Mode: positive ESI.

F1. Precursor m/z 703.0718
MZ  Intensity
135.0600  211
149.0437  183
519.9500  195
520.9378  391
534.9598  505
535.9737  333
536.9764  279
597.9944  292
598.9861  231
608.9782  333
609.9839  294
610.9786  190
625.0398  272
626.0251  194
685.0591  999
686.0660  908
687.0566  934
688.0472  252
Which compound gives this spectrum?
Neutral losses: H2O to 685.0591. No confident formula. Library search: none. It comes off at 8.8 min.

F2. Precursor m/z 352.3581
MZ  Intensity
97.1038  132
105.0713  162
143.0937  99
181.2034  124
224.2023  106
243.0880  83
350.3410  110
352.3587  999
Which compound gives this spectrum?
Ion formula probably C23H46NO+. It comes off at 8.9 min.

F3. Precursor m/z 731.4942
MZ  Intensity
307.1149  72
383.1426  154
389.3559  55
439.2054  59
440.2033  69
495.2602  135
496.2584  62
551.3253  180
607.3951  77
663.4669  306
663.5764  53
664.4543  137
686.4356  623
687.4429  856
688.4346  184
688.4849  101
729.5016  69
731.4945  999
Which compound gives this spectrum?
Neutral losses: HNCO to 688.4849, C2H7N to 686.4356. No confident formula. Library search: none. It comes off at 9.8 min.

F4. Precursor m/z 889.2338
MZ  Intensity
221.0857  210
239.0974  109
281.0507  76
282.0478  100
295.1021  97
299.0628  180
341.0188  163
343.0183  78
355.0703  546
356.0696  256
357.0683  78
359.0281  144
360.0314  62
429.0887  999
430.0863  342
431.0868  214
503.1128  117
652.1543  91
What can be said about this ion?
Likely siloxane background ion. Estimated probability 0.95. It comes off at 9.5 min.

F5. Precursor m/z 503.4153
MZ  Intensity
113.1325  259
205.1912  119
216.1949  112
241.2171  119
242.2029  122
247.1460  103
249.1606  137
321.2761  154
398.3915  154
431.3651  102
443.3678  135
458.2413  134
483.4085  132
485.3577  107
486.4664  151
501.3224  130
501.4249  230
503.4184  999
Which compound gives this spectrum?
Neutral losses: HF to 483.4085. Fragments with one fitting formula: 113.1325 C8H17+. No confident formula. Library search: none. It comes off at 9.3 min.

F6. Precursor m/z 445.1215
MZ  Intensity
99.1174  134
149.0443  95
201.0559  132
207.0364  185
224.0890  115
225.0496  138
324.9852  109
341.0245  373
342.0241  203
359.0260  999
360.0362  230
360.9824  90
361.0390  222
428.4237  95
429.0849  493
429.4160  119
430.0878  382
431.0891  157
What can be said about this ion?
Fragments with one fitting formula: 99.1174 C7H15+. No confident formula. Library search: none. It comes off at 9.4 min.

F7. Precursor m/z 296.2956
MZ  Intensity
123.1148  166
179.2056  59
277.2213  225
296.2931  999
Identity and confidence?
Ion formula probably C19H38NO+. It comes off at 9.6 min.

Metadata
Organism: Homo sapiens
Mass spectrometer: maXis
This injection: material: saliva; clinical group: severe dental caries; method: C18 reverse phase, ESI positive, maXis; extract: methanol-water (4:1); dentition stage: Mixed
Dataset: Children Saliva
Keywords: Saliva Childhood Caries Health
Repository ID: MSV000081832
